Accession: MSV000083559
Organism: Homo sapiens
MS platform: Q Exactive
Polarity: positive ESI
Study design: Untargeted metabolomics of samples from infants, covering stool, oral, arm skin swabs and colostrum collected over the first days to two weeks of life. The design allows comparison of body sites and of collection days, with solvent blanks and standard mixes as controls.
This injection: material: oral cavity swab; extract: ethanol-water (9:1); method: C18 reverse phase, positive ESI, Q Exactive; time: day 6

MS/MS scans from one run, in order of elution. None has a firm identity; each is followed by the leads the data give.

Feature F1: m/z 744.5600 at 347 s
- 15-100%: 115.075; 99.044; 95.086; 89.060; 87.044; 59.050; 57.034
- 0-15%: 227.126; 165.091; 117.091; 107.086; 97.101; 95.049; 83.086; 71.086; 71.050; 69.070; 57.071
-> Ion formula probably C41H78NO10+.
Assigned peaks: 165.091 = C10H13O2+; 117.091 = C6H13O2+; 115.075 = C6H11O2+; 107.086 = C8H11+; 99.044 = C5H7O2+; 97.101 = C7H13+; 95.086 = C7H11+; 95.049 = C6H7O+; 87.044 = C4H7O2+; 83.086 = C6H11+; 71.086 = C5H11+; 71.050 = C4H7O+; 69.070 = C5H9+; 59.050 = C3H7O+; 57.071 = C4H9+; 57.034 = C3H5O+

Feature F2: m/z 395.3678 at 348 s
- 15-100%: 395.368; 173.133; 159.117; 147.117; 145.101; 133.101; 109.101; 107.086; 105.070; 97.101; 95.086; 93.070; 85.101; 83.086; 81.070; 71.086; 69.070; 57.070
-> C29H47+; most likely C29H50O2 as [M+H-2H2O]+. No structure assigned. (p = 0.86).
Assigned peaks: 395.368 = C29H47+ precursor; 173.133 = C13H17+; 159.117 = C12H15+; 147.117 = C11H15+; 145.101 = C11H13+; 133.101 = C10H13+; 109.101 = C8H13+; 107.086 = C8H11+; 105.070 = C8H9+; 97.101 = C7H13+; 95.086 = C7H11+; 93.070 = C7H9+; 85.101 = C6H13+; 83.086 = C6H11+; 81.070 = C6H9+; 71.086 = C5H11+; 69.070 = C5H9+; 57.070 = C4H9+

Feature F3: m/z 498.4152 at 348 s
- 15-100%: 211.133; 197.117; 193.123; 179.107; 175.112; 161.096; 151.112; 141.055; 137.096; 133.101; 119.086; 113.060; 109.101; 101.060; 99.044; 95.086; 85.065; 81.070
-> Ion formula probably C29H56NO5+. This ion alone may not settle the call. (p = 0.82).
Assigned peaks: 211.133 = C12H19O3+; 197.117 = C11H17O3+; 193.123 = C12H17O2+; 179.107 = C11H15O2+; 175.112 = C12H15O+; 161.096 = C11H13O+; 151.112 = C10H15O+; 141.055 = C7H9O3+; 137.096 = C9H13O+; 133.101 = C10H13+; 119.086 = C9H11+; 113.060 = C6H9O2+; 109.101 = C8H13+; 101.060 = C5H9O2+; 99.044 = C5H7O2+; 95.086 = C7H11+; 85.065 = C5H9O+; 81.070 = C6H9+

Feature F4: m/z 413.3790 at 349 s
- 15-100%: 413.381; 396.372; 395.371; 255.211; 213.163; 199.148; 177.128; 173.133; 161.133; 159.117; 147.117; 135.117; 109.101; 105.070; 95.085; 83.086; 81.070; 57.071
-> Composition C29H49O+; not identified further. Class: Steroids and steroid derivatives. (p = 1.00).
Assigned peaks: 413.381 = C29H49O+ precursor; 255.211 = C19H27+; 213.163 = C16H21+; 199.148 = C15H19+; 177.128 = C12H17O+; 173.133 = C13H17+; 161.133 = C12H17+; 159.117 = C12H15+; 147.117 = C11H15+; 135.117 = C10H15+; 109.101 = C8H13+; 105.070 = C8H9+; 95.085 = C7H11+; 83.086 = C6H11+; 81.070 = C6H9+; 57.071 = C4H9+

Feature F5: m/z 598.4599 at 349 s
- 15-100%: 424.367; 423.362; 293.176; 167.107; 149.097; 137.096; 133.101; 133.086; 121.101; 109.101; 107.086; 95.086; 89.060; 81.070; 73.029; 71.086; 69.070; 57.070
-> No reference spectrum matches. Formula: undetermined. Small ions: 133.101 C10H13+, 121.101 C9H13+, 109.101 C8H13+, 107.086 C8H11+, 95.086 C7H11+, 89.060 C4H9O2+, 81.070 C6H9+, 73.029 C3H5O2+, 71.086 C5H11+, 69.070 C5H9+, 57.070 C4H9+. Commonly read as 89.060 (polyethylene glycol unit), though other structures fit.

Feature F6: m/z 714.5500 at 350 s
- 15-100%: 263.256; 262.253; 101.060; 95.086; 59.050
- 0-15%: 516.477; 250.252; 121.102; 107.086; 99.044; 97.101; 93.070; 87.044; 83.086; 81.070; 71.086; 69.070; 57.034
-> A weak lead: HexCer 34:2;O3, C40H75NO9, [M+H]+. (p = 0.61).
Assigned peaks: 516.477 = C34H62NO2+; 262.253 = C18H32N+; 250.252 = C17H32N+; 121.102 = C9H13+; 107.086 = C8H11+; 101.060 = C5H9O2+; 99.044 = C5H7O2+; 97.101 = C7H13+; 95.086 = C7H11+; 93.070 = C7H9+; 87.044 = C4H7O2+; 83.086 = C6H11+; 81.070 = C6H9+; 71.086 = C5H11+; 69.070 = C5H9+; 59.050 = C3H7O+; 57.034 = C3H5O+

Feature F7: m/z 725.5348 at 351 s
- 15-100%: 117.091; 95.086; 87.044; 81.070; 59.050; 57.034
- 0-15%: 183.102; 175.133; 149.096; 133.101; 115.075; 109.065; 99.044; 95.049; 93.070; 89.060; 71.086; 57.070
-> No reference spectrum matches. Tentative formulas, best first: C45H73O7+ (100% of fragment height). Small ions: 133.101 C10H13+, 95.086 C7H11+, 93.070 C7H9+, 89.060 C4H9O2+, 87.044 C4H7O2+, 81.070 C6H9+, 71.086 C5H11+, 59.050 C3H7O+, 57.070 C4H9+, 57.034 C3H5O+.

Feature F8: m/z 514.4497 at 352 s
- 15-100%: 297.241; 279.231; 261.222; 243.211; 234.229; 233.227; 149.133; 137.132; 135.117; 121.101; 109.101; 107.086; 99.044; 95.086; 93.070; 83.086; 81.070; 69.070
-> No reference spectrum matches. Tentative formulas, best first: C30H60NO5+ (96% of fragment height). Small ions: 149.133 C11H17+, 137.132 C10H17+, 135.117 C10H15+, 121.101 C9H13+, 109.101 C8H13+, 107.086 C8H11+, 95.086 C7H11+, 93.070 C7H9+, 83.086 C6H11+, 81.070 C6H9+, 69.070 C5H9+.
